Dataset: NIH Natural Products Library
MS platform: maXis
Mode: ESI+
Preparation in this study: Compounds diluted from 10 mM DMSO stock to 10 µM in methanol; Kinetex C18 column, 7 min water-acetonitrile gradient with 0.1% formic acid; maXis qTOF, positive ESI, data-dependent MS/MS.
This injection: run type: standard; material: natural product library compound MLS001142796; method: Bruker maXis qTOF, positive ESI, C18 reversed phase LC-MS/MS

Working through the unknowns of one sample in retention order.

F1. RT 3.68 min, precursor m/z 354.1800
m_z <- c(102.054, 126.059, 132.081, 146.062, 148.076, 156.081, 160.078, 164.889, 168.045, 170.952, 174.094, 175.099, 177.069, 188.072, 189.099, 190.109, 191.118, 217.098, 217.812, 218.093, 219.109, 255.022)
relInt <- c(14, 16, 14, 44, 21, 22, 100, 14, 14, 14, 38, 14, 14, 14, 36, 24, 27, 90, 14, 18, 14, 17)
annotation <- c("C4H8NO2+", NA, "C9H10N+", "C9H8NO+", "C9H10NO+", "C11H10N+", "C10H10NO+", NA, "C11H6NO+", NA, NA, NA, "C14H9+", "C11H10NO2+", NA, NA, "C11H15N2O+", "C12H13N2O2+", NA, "C11H12N3O2+", NA, NA)
Interpretation: Tentatively CCOc1ccc(NC(=O)N2CC3CC(C2)c2cccc(=O)n2C3)cc1 or a related isomer (C20H23N3O3, [M+H]+).
Chance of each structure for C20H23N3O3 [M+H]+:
CCOc1ccc(NC(=O)N2CC3CC(C2)c2cccc(=O)n2C3)cc1 14%
CCOc1ccccc1NC(=O)N1CC2CC(C1)c1cccc(=O)n1C2 4%
something else 82%

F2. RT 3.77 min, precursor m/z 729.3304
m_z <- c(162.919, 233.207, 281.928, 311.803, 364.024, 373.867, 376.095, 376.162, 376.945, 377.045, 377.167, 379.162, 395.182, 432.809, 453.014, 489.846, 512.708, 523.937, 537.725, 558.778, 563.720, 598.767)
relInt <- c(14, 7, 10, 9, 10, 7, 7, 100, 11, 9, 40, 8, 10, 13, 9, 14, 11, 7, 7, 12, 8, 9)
annotation <- c(NA, "C9H25N6O+", NA, NA, NA, NA, NA, NA, NA, NA, NA, NA, NA, NA, NA, NA, NA, NA, NA, NA, NA, NA)
Interpretation: Ion C40H46N6NaO6+, likely [2M+Na]+ of C20H23N3O3; structure open. This ion alone may not settle the call.

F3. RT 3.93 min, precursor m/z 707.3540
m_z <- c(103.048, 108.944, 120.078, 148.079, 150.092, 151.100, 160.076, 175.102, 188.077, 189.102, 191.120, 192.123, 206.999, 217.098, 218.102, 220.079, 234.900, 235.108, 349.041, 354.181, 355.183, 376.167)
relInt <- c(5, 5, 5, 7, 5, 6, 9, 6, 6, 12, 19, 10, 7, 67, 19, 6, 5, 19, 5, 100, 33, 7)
annotation <- c(NA, NA, "C3H10N3O2+", NA, "C9H12NO+", NA, "C10H10NO+", NA, "C5H10N5O3+", "C11H13N2O+", "C11H15N2O+", NA, NA, "C12H13N2O2+", NA, NA, NA, "C12H15N2O3+", NA, NA, NA, NA)
Interpretation: Tentatively CCOc1ccc(NC(=O)N2CC3CC(C2)c2cccc(=O)n2C3)cc1 or a related isomer (C20H23N3O3, [2M+H]+). This ion alone may not settle the call.

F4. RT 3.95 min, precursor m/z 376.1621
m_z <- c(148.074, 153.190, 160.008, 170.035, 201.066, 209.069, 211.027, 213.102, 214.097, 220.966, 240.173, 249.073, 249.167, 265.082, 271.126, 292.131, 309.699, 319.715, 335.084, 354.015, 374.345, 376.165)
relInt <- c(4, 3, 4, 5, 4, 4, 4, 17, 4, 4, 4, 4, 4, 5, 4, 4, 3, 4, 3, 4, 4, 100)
annotation <- c("C7H11NNaO+", NA, NA, NA, NA, "C11H10N2NaO+", NA, NA, NA, NA, NA, NA, "C19H21+", "C15H14NaO3+", "C19H15N2+", NA, NA, NA, NA, NA, NA, "C20H23N3NaO3+ (precursor)")
Interpretation: Tentatively CCOc1ccc(NC(=O)N2CC3CC(C2)c2cccc(=O)n2C3)cc1 or a related isomer (C20H23N3O3, [M+Na]+). This ion alone may not settle the call.

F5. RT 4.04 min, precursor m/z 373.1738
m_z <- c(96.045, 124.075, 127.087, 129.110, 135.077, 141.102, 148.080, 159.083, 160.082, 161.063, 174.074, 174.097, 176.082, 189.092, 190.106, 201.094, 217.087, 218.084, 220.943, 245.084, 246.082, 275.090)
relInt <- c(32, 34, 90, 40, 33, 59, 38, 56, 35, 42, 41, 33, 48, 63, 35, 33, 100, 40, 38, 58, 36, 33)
annotation <- c("C5H6NO+", "C7H10NO+", "C6H11N2O+", NA, "C4H11N2O3+", "C7H13N2O+", NA, NA, NA, NA, NA, NA, NA, "C12H13O2+", "C8H16NO4+", NA, "C13H13O3+", "C12H12NO3+", NA, "C14H13O4+", NA, "C15H15O5+ (C5H10N2 lost)")
Interpretation: Likely Cc1cc(OCC(=O)N2CCC(C(N)=O)CC2)c2c(C)c(C)c(=O)oc2c1 or a close isomer (C20H24N2O5, [M+H]+). Class: Coumarins and derivatives.
Chance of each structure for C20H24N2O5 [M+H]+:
Cc1cc(OCC(=O)N2CCC(C(N)=O)CC2)c2c(C)c(C)c(=O)oc2c1 21%
CCc1cc(=O)oc2cc(C)cc(OCC(=O)N3CCC(C(N)=O)CC3)c12 12%
CCc1cc(=O)oc2c(C)c(OCC(=O)N3CCC(C(N)=O)CC3)ccc12 7%
Cc1c(C)c2ccc(OCC(=O)N3CCC(C(N)=O)CC3)c(C)c2oc1=O 4%
something else 56%

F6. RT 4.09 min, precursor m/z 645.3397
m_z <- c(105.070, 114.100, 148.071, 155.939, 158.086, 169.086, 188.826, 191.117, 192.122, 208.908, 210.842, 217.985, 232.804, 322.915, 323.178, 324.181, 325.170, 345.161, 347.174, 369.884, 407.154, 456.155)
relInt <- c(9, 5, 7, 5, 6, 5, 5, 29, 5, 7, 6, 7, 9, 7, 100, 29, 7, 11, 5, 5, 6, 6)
annotation <- c("C8H9+", NA, "C4H10N3O3+", NA, NA, "C9H13O3+", NA, "C11H15N2O+", NA, NA, NA, NA, NA, NA, NA, NA, NA, NA, NA, NA, "C25H19N4O2+", NA)
Interpretation: Tentatively O=C(CCc1ccccc1)N1CC2CC(C1)c1cccc(=O)n1C2 (C20H22N2O2, [2M+H]+). This ion alone may not settle the call.

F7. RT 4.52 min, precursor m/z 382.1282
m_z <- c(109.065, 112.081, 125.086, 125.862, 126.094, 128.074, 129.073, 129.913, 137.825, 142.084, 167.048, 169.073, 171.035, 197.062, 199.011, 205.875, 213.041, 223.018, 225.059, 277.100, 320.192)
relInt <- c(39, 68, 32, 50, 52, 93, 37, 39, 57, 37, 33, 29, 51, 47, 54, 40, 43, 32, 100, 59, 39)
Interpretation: Ion formula probably C21H20NO6+. Much of the strong signal is not assigned to this ion.

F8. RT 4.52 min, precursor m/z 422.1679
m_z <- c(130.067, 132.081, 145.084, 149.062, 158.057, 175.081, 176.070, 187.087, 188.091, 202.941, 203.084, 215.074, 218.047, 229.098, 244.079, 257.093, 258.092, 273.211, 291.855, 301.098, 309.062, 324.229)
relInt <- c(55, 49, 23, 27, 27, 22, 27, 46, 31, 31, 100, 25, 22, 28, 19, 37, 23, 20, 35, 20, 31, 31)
annotation <- c("C9H8N+", "C9H10N+", NA, NA, "C5H8N3O3+", NA, "C10H10NO2+", "C11H11N2O+", "C8H14NO4+", NA, "C11H11N2O2+ (piece *N1C(=O)C2Cc3ccccc3CN2C1=O)", NA, "C11H8NO4+", "C13H13N2O2+ (piece *CCN1C(=O)C2Cc3ccccc3CN2C1=O)", "C17H10NO+", "C14H13N2O3+ (piece *C(=O)CCN1C(=O)C2Cc3ccccc3CN2C1=O)", "C18H12NO+", NA, NA, "C19H13N2O2+", NA, NA)
Interpretation: Likely O=C(CCN1C(=O)C2Cc3ccccc3CN2C1=O)NC(Cc1ccccc1)C(=O)O (C23H23N3O5, [M+H]+).
Chance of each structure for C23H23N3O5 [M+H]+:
O=C(CCN1C(=O)C2Cc3ccccc3CN2C1=O)NC(Cc1ccccc1)C(=O)O 90%
something else 10%
